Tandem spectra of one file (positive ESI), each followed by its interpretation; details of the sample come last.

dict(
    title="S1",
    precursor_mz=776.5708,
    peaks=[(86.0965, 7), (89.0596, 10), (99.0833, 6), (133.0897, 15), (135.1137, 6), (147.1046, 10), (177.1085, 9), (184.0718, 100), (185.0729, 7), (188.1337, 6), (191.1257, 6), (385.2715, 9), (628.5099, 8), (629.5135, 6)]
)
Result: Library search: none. No formula scored well. Small ions: 89.0596 C4H9O2+, 86.0965 C5H12N+. Retention time: 523 s.

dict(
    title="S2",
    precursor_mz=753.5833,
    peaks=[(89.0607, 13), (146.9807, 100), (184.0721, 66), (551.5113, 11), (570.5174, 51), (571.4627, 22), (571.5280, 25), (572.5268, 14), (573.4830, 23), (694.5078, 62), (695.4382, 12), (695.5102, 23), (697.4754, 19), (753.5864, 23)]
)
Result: Ion formula probably C43H82N2O6P+. Retention time: 534 s.

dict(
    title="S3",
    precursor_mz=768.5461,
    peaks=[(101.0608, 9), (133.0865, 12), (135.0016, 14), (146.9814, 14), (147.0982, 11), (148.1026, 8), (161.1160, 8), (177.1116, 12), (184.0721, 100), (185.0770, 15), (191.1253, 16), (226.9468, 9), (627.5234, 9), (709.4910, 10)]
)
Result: Ion formula probably C43H79NO8P+. (p = 0.76). Retention time: 552 s.
Peak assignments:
- m/z 161.1160 C8H17O3+
- m/z 184.0721 C5H15NO4P+

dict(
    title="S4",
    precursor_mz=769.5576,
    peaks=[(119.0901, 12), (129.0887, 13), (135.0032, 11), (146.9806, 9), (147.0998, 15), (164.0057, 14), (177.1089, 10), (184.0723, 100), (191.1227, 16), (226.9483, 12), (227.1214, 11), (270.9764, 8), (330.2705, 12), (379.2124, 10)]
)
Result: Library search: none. No formula scored well. Retention time: 557 s.

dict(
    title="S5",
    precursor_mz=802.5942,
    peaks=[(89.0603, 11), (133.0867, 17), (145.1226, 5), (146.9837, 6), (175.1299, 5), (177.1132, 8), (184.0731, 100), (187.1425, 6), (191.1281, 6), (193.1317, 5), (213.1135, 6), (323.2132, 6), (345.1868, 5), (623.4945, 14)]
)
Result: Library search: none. No formula scored well. Small ions: 145.1226 C8H17O2+, 89.0603 C4H9O2+. Retention time: 570 s.

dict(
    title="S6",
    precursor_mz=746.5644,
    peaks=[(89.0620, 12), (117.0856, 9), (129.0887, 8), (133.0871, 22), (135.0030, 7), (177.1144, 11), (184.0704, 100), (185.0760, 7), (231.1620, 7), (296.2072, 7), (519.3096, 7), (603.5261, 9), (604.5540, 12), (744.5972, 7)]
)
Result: Composition C41H81NO8P+; not identified further. Retention time: 571 s.

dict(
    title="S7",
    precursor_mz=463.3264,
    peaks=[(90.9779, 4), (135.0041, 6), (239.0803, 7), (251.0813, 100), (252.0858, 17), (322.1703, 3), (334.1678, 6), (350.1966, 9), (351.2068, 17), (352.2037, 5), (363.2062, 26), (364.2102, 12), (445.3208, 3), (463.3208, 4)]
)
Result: Likely formula C30H42N2O2 ([M+H]+, ion C30H43N2O2+). (p = 0.88). Retention time: 651 s.
Peak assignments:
- m/z 239.0803 C14H11N2O2+
- m/z 251.0813 C15H11N2O2+
- m/z 351.2068 C22H27N2O2+
- m/z 363.2062 C23H27N2O2+
Structure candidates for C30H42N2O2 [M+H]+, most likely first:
- 1,4-bis(2-ethylhexylamino)anthracene-9,10-dione, CCCCC(CC)CNc1ccc(NCC(CC)CCCC)c2c1C(=O)c1ccccc1C2=O (0.18)
- 1,4-bis(octylamino)anthracene-9,10-dione, CCCCCCCCNc1ccc(NCCCCCCCC)c2c1C(=O)c1ccccc1C2=O (0.15)
- something else (0.67)

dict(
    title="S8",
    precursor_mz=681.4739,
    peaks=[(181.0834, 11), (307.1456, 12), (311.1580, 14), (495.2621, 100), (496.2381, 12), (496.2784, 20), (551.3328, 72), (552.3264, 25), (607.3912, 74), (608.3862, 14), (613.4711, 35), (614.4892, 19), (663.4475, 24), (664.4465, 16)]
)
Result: [M+NH4]+ of C42H63O4P; a weak lead is Tris(2,4-di-tert-butylphenyl)phosphate, CC(C)(C)c1ccc(OP(=O)(Oc2ccc(C(C)(C)C)cc2C(C)(C)C)Oc2ccc(C(C)(C)C)cc2C(C)(C)C)c(C(C)(C)C)c1 or something close to it. The selected precursor is its M+1 isotope peak. (p = 0.50). Retention time: 720 s.

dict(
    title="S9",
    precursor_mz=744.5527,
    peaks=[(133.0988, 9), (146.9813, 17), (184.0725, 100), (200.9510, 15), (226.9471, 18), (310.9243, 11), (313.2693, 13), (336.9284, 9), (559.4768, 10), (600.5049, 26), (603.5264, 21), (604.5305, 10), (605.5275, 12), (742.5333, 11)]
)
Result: Ion formula probably C41H79NO8P+. This scan alone may not settle the call. (p = 0.69). Retention time: 791 s.
Peak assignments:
- m/z 184.0725 C5H15NO4P+
- m/z 605.5275 C35H74O5P+

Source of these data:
Organism: Mus musculus
MS platform: maXis 4G
This injection: material: gallbladder; extract: methanol-water (7:3); treatment: vehicle
Title: Bile acids gavage experiment
MassIVE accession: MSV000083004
